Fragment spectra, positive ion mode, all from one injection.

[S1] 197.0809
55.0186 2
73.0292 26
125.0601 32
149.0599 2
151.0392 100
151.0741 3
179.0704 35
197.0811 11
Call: [M+H]+ of C10H12O4; best candidate, uncertain: beta-Hydroxypropiovanillone, COc1cc(C(=O)CCO)ccc1O. Class: Organooxygen compounds.
Annotated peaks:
- 73.0292 C3H5O2+
- 125.0601 C7H9O2+ (loss of C3H4O2)
- 151.0392 C8H7O3+ (loss of C2H6O)
- 179.0704 C10H11O3+ (loss of H2O)
- 197.0811 C10H13O4+ precursor
Chance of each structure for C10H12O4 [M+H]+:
- 0.58 beta-Hydroxypropiovanillone, COc1cc(C(=O)CCO)ccc1O
- 0.03 3-hydroxy-1-(3-hydroxy-4-methoxyphenyl)propan-1-one, COc1ccc(C(=O)CCO)cc1O
- 0.39 none of these

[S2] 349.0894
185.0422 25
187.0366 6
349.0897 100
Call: Likely formula C15H18O8 ([M+Na]+, ion C15H18NaO8+).
Annotated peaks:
- 185.0422 C6H10NaO5+
- 187.0366 C9H8NaO3+
- 349.0897 C15H18NaO8+ precursor
Chance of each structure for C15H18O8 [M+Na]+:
- 0.08 O=C(C=Cc1ccccc1O)OC1OC(CO)C(O)C(O)C1O
- 0.05 O=C(O)C=Cc1ccccc1OC1OC(CO)C(O)C(O)C1O
- 0.05 O=C(O)C=Cc1ccc(OC2OC(CO)C(O)C(O)C2O)cc1
- 0.05 Coumaroyl Hexoside, O=C(C=Cc1ccc(O)cc1)OC1OC(CO)C(O)C(O)C1O
- 0.77 none of these

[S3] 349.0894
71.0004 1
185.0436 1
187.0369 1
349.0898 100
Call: Likely formula C15H18O8 ([M+Na]+, ion C15H18NaO8+).
Annotated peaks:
- 187.0369 C9H8NaO3+
- 349.0898 C15H18NaO8+ precursor
Chance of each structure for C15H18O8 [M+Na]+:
- 0.11 Coumaroyl Hexoside, O=C(C=Cc1ccc(O)cc1)OC1OC(CO)C(O)C(O)C1O
- 0.07 O=C(O)C=Cc1ccccc1OC1OC(CO)C(O)C(O)C1O
- 0.82 none of these

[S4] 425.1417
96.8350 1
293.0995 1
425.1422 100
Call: Tentative composition C18H26NaO10+. A better scan would help confirm this.

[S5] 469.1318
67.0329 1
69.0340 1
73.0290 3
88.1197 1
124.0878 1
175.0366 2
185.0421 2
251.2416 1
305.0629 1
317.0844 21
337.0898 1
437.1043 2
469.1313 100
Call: Likely Gaultherin, COC(=O)c1ccccc1OC1OC(COC2OCC(O)C(O)C2O)C(O)C(O)C1O or a close isomer (C19H26O12, [M+Na]+). Class: Organooxygen compounds.
Annotated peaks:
- 73.0290 C3H5O2+
- 175.0366 C8H8NaO3+
- 185.0421 C6H10NaO5+
- 317.0844 C11H18NaO9+
- 337.0898 C14H18NaO8+
- 469.1313 C19H26NaO12+ precursor
Chance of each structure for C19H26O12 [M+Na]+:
- 0.39 Gaultherin, COC(=O)c1ccccc1OC1OC(COC2OCC(O)C(O)C2O)C(O)C(O)C1O
- 0.61 none of these

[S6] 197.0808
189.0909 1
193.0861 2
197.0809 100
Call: Ion formula C10H13O4+; adduct and structure open. A better scan would help confirm this.

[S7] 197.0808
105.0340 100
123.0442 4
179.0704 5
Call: [M+H]+ of C10H12O4, probably 2,3-dihydroxypropyl benzoate, O=C(OCC(O)CO)c1ccccc1. Class: Benzene and substituted derivatives.
Annotated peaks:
- 105.0340 C7H5O+ benzoyl
- 179.0704 C10H11O3+ (loss of H2O)
Chance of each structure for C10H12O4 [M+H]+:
- 0.71 2,3-dihydroxypropyl benzoate, O=C(OCC(O)CO)c1ccccc1
- 0.29 none of these

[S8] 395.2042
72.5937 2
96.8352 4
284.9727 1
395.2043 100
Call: Ion formula C19H32NaO7+; adduct and structure open. This ion alone may not settle the call.

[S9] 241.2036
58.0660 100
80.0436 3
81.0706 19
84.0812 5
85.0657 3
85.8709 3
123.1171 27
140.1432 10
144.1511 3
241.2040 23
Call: Unknown.

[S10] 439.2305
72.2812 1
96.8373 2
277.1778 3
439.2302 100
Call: Ion formula C21H36NaO8+; adduct and structure open. A better scan would help confirm this.

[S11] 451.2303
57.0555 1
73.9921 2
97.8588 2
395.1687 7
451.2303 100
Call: Tentative composition C22H36NaO8+.
Annotated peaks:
- 395.1687 C18H28NaO8+ (loss of C4H8)
- 451.2303 C22H36NaO8+ precursor

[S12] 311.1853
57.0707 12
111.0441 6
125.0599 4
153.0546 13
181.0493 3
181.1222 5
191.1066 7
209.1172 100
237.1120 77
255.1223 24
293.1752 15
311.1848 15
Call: Likely formula C17H26O5 ([M+H]+, ion C17H27O5+).
Annotated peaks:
- 57.0707 C4H9+
- 111.0441 C6H7O2+
- 153.0546 C8H9O3+
- 181.1222 C11H17O2+
- 191.1066 C12H15O2+
- 209.1172 C12H17O3+
- 237.1120 C13H17O4+ (loss of C4H10O)
- 293.1752 C17H25O4+ (loss of H2O)
- 311.1848 C17H27O5+ precursor

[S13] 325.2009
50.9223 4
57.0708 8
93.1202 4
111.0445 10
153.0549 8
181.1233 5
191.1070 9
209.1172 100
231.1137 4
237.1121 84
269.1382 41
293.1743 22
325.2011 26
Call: Likely formula C18H28O5 ([M+H]+, ion C18H29O5+).
Annotated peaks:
- 57.0708 C4H9+
- 111.0445 C6H7O2+
- 153.0549 C8H9O3+
- 181.1233 C11H17O2+
- 191.1070 C12H15O2+
- 209.1172 C12H17O3+
- 237.1121 C13H17O4+ (loss of C5H12O)
- 269.1382 C14H21O5+ (loss of C4H8)
- 325.2011 C18H29O5+ precursor

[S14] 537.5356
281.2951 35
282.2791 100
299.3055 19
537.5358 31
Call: Likely N-[2-(hexadecanoylamino)ethyl]hexadecanamide, CCCCCCCCCCCCCCCC(=O)NCCNC(=O)CCCCCCCCCCCCCCC or a close isomer (C34H68N2O2, [M+H]+). Class: Fatty Acyls.
Annotated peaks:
- 281.2951 C18H37N2+
- 282.2791 C18H36NO+
- 299.3055 C18H39N2O+
- 537.5358 C34H69N2O2+ precursor
Chance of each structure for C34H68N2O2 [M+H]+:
- 0.73 N-[2-(hexadecanoylamino)ethyl]hexadecanamide, CCCCCCCCCCCCCCCC(=O)NCCNC(=O)CCCCCCCCCCCCCCC
- 0.04 2-hexyl-N-[2-(2-hexyldecanoylamino)ethyl]decanamide, CCCCCCCCC(CCCCCC)C(=O)NCCNC(=O)C(CCCCCC)CCCCCCCC
- 0.23 none of these

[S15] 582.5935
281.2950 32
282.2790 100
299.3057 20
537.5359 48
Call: [M+NH4]+ of C36H72N2O2; a weak lead is N-[2-(hexadecanoylamino)ethyl]octadecanamide, CCCCCCCCCCCCCCCCCC(=O)NCCNC(=O)CCCCCCCCCCCCCCC or something close to it.
Annotated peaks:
- 281.2950 C18H37N2+
- 282.2790 C18H36NO+
- 299.3057 C18H39N2O+
- 537.5359 C34H69N2O2+ (loss of C2H7N)
Chance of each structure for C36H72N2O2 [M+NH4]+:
- 0.64 N-[2-(hexadecanoylamino)ethyl]octadecanamide, CCCCCCCCCCCCCCCCCC(=O)NCCNC(=O)CCCCCCCCCCCCCCC
- 0.36 none of these
